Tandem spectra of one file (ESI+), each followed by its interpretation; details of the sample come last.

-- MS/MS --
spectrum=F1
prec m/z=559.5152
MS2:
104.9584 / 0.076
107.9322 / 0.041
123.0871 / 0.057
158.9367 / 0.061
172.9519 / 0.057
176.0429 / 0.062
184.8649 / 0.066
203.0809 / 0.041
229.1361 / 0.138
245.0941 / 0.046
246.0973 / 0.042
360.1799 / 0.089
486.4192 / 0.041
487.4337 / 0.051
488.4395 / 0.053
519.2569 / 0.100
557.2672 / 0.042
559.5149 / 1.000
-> Reads as inorganic or metal-containing ion. This scan alone may not settle the call. RT = 551 s

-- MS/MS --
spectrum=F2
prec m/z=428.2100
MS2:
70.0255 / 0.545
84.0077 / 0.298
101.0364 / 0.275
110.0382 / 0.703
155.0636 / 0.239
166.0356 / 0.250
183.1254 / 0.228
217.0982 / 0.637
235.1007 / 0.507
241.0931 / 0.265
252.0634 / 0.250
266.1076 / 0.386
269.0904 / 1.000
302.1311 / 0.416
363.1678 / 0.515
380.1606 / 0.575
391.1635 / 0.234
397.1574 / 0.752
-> Probably not a sample metabolite as such: calcium adduct ion, CaC17H39NO6Cl+. RT = 569 s

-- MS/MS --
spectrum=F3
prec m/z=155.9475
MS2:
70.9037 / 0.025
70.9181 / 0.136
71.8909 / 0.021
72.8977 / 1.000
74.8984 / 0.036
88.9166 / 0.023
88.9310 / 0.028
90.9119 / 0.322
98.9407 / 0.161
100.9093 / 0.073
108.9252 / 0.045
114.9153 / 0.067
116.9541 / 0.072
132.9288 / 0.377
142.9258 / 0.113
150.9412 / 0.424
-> Reads as inorganic or metal-containing ion. RT = 570 s

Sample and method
Organism or sample type: Paenibacillus
Acquired on: impact HD
Medium: BHI
Material: bacterial culture extract
Time: 48 h
Title: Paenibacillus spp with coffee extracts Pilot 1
